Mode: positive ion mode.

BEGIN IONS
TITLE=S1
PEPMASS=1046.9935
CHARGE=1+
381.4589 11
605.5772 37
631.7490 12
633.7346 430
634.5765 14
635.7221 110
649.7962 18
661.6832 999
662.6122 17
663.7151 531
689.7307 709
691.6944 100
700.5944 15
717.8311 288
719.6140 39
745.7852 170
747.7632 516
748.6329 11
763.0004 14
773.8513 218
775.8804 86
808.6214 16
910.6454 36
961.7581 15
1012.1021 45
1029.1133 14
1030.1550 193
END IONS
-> Tentative composition C67H132NO6+. This scan alone may not settle the call. Retention 4655 s.

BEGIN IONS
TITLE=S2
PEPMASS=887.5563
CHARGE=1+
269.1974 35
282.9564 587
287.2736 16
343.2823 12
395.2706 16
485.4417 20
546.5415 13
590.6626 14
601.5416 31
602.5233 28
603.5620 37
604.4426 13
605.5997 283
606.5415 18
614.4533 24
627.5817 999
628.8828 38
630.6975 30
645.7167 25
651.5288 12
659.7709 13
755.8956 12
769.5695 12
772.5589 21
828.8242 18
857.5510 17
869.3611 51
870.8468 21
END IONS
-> Tentatively the lipid PI 38:4 (C47H83O13P, [M+H]+). This scan alone may not settle the call. Retention 4608 s.
Annotated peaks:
- 605.5997 = C44H77+

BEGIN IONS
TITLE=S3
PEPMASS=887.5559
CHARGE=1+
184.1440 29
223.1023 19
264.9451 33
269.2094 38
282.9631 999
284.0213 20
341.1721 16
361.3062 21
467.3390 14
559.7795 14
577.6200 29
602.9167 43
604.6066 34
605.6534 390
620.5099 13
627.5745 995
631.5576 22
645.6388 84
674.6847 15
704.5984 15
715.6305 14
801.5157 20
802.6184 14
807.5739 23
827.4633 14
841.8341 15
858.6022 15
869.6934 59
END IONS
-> Tentative composition C47H84O13P+. This scan alone may not settle the call. Retention 4672 s.

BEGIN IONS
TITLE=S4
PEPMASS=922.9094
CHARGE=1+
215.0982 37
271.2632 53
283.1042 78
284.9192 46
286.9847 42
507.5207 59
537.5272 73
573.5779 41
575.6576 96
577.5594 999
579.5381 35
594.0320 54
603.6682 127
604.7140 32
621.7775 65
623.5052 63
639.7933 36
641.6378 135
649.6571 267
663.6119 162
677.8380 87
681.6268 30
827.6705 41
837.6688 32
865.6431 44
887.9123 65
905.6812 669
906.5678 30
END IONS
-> Tentative composition C59H120NO5+. This scan alone may not settle the call. Retention 4682 s.

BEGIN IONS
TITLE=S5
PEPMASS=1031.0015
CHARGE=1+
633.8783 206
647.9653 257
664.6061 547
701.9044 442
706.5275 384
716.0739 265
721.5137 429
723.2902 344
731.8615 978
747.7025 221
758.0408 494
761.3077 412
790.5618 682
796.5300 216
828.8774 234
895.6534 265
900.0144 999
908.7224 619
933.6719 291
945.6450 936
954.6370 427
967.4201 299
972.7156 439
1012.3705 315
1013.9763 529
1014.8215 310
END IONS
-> Tentative composition C67H132NO5+. Retention 4651 s.

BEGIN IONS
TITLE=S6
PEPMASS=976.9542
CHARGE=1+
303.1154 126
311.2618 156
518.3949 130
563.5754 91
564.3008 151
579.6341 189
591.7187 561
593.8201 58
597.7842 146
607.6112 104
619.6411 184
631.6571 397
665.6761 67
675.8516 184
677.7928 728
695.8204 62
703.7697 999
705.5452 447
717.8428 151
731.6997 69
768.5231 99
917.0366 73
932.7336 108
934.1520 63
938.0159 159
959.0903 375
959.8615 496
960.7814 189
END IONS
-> Tentative composition C63H126NO5+. Retention 4615 s.

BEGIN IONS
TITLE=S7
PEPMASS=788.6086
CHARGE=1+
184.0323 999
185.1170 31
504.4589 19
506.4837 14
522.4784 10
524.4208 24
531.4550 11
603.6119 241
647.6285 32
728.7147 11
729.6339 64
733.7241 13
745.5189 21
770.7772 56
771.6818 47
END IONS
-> Tentative composition C44H87NO8P+. This scan alone may not settle the call. Retention 4604 s.

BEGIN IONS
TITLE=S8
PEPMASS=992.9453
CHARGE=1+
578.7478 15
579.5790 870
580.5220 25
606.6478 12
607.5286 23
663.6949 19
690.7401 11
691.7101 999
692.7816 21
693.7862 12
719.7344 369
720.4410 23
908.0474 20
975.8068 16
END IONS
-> Tentative composition C63H126NO6+. This scan alone may not settle the call. Retention 4677 s.

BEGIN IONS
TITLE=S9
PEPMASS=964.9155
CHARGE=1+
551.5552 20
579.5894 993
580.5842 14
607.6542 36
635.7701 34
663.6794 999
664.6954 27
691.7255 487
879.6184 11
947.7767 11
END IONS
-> The ion is C61H122NO6+. Likely class: Glycerolipids. This scan alone may not settle the call. Retention 4637 s.
Annotated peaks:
- 691.7255 = C47H95O2+

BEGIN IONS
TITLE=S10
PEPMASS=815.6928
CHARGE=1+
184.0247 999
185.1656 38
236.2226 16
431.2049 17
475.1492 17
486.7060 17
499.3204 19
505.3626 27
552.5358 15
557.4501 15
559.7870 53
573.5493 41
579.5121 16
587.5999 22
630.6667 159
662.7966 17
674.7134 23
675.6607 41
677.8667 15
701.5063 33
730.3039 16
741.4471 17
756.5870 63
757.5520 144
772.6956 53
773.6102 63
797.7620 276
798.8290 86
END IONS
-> Tentative composition C47H96N2O6P+. Retention 4676 s.

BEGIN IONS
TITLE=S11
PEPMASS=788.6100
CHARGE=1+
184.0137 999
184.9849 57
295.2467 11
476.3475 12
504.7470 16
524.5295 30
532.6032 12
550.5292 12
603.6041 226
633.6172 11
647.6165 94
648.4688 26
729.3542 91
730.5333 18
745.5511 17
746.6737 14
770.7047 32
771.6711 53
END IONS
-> Ion C44H87NO8P+, likely [M+H]+ of C44H86NO8P; structure open. Likely class: Glycerophospholipids. This scan alone may not settle the call. Retention 4671 s.
Annotated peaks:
- 184.0137 = C7H7NO3P+
- 603.6041 = C41H79O2+ loss of C3H8NO6P

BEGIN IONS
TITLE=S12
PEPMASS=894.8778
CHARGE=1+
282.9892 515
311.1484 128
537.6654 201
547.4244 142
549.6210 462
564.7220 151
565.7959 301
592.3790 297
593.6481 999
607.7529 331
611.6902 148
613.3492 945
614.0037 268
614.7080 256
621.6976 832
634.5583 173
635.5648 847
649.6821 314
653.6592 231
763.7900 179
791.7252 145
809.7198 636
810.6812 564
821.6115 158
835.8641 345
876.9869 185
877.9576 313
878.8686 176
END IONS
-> Tentative composition C57H116NO5+. Retention 4627 s.

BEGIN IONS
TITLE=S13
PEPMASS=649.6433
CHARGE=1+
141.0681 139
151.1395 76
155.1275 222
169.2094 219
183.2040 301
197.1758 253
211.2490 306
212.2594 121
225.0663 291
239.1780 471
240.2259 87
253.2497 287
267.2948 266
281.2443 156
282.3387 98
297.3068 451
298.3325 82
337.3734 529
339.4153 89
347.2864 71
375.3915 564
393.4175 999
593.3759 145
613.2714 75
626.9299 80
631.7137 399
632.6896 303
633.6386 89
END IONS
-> Small ions: 155.1275 C7H15N4+, 141.0681 C11H9+. No formula scored well. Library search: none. Retention 4618 s.

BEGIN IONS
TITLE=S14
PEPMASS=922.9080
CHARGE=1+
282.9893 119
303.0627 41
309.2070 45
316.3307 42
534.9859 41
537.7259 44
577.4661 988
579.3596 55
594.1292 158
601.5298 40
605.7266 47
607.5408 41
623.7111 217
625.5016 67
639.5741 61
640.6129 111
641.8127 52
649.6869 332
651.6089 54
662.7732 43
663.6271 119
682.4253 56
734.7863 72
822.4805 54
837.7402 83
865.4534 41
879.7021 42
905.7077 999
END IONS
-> Tentative composition C59H120NO5+. This scan alone may not settle the call. Much of the strong signal is not assigned to this ion. Retention 4622 s.

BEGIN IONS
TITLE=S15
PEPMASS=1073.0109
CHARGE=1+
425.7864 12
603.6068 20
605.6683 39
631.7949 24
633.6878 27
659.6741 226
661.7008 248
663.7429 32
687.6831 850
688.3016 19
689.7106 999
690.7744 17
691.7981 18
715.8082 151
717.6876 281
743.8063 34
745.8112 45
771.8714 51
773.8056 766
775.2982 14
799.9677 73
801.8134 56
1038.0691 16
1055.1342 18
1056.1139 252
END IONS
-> Tentative composition C69H134NO6+. Likely class: Glycerolipids. Retention 4606 s.
Annotated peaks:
- 689.7106 = C47H93O2+
- 745.8112 = C52H105O+
- 773.8056 = C53H105O2+

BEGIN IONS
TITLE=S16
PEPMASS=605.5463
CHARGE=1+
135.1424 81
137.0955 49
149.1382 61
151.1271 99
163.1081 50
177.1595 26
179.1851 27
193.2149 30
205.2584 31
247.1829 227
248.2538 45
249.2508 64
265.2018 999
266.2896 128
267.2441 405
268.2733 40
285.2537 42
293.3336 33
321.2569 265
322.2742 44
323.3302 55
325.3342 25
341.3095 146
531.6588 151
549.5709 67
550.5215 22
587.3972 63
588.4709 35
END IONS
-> Tentative composition C39H73O4+. Retention 4658 s.

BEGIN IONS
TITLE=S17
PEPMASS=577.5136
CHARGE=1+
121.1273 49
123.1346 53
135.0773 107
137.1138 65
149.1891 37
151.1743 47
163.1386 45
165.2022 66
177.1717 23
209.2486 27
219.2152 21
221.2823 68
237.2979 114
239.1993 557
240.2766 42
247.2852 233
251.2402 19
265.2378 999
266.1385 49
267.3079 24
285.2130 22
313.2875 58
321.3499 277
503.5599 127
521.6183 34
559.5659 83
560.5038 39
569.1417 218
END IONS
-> Tentative composition C37H69O4+. Retention 4620 s.

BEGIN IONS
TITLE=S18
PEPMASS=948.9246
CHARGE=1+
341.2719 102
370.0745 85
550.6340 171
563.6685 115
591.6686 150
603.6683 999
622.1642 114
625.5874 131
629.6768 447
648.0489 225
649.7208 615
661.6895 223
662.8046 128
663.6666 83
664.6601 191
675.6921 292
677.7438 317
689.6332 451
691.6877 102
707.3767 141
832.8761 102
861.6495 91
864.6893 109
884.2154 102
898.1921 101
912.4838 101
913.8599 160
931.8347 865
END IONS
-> Tentative composition C61H122NO5+. This scan alone may not settle the call. Retention 4612 s.

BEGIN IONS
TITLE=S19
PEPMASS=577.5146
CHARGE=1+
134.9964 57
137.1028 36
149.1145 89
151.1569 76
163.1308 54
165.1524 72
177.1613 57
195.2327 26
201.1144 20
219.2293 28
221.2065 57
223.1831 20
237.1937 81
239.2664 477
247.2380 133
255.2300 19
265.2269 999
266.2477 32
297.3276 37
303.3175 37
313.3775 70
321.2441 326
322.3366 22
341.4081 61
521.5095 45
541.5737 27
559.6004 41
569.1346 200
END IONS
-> Tentative composition C37H69O4+. This scan alone may not settle the call. Retention 4683 s.

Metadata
Organism or sample type: Homo sapiens
Instrument: LTQ Orbitrap Velos
Preparation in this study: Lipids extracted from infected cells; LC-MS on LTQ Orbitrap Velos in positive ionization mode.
Dose: MOI 5
Strain: 2B4
Time: 24 h post-infection
Treatment: icSARS-CoV infection
Method: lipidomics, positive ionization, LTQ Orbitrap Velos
Material: cells
Project: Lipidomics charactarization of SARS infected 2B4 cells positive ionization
Keywords: proteomics
MassIVE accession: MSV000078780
